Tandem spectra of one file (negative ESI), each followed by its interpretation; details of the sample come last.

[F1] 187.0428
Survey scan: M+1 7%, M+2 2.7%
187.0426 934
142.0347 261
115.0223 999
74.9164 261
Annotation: Tentative composition C8H11O3S-. Retention time: 0.2 min. Energy setting: 53.
Fragment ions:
  115.0223 C5H7OS- (C3H4O2 lost)
  187.0426 C8H11O3S- precursor

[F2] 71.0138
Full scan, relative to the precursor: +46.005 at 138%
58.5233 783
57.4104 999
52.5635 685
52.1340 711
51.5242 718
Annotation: Tentative composition C3H3O2-. Another ion of the same compound would help confirm this. Some main peaks are unassigned, so the spectrum may be mixed. Retention time: 0.5 min. Energy setting: 53.

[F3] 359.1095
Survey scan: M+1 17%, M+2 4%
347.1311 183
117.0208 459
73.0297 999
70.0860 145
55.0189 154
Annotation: No annotation. Retention time: 2.0 min. Energy setting: 53.

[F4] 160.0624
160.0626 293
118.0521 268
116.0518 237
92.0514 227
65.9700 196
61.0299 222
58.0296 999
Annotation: Unknown. The spectrum may be mixed. Retention time: 3.0 min. Energy setting: 53.

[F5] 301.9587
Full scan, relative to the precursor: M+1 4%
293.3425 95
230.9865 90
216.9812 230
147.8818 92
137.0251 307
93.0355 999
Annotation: Formula candidates: C11H10BrClNO2- (53% of fragment height). Retention time: 3.8 min. Energy setting: 53.

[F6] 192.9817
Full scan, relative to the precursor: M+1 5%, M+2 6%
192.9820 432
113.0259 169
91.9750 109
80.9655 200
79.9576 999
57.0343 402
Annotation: Tentative composition C5H5O6S-. Retention time: 2.0 min. Energy setting: 53.
Fragment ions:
  57.0343 C3H5O-
  80.9655 HO3S-
  192.9820 C5H5O6S- precursor

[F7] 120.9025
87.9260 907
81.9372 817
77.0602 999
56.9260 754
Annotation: Reads as inorganic or metal-containing ion. Retention time: 0.3 min. Energy setting: 53.

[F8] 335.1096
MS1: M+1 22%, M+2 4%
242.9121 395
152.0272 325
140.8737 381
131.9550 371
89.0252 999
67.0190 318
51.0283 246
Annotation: No annotation. Retention time: 5.1 min. Energy setting: 53.

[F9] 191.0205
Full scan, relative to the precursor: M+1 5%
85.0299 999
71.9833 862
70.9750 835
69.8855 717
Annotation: Reads as inorganic or metal-containing ion. Retention time: 5.9 min. Energy setting: 53.

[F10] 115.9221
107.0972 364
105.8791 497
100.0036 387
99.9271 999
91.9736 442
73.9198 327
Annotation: Reads as inorganic or metal-containing ion. Retention time: 4.0 min. Energy setting: 53.

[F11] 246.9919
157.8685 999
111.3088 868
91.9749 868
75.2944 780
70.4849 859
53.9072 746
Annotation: Tentative composition C8H7O7S-. This scan alone may not settle the call. Some main peaks are unassigned, so the spectrum may be mixed. The spectrum may be mixed. Retention time: 1.1 min. Energy setting: 53.

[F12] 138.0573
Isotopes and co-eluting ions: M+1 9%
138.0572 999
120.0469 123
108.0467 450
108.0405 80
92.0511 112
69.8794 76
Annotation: Formula candidates: C4H9FNO3- (53% of fragment height). Assuming C4H9FNO3-: fragments: 120.0469 C4H7FNO2-, 108.0467 C3H7FNO2-, 92.0511 C3H7FNO-. Mass differences fit H2O to 120.0469, CH2O to 108.0467. Retention time: 2.9 min. Energy setting: 53.

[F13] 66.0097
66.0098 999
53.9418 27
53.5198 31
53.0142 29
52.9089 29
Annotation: Tentative composition C2N3-. Retention time: 5.6 min. Energy setting: 53.

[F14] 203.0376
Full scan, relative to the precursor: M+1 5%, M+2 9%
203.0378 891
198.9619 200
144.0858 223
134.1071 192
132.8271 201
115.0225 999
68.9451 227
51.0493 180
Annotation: Formula candidates: C8H11O4S- (27% of fragment height). Retention time: 4.4 min. Energy setting: 53.

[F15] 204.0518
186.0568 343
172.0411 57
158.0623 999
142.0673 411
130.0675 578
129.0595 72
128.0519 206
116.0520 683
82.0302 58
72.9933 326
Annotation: Unknown. The spectrum may be mixed. Retention time: 1.7 min. Energy setting: 53.

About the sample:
Species: Rattus norvegicus
Acquired on: Thermo Q Exactive Orbitrap
Dose: 15 mg/kg/day
Material: serum
Health: control (group housed)
Time: 3 weeks treatment
Treatment: fluoxetine
Sample: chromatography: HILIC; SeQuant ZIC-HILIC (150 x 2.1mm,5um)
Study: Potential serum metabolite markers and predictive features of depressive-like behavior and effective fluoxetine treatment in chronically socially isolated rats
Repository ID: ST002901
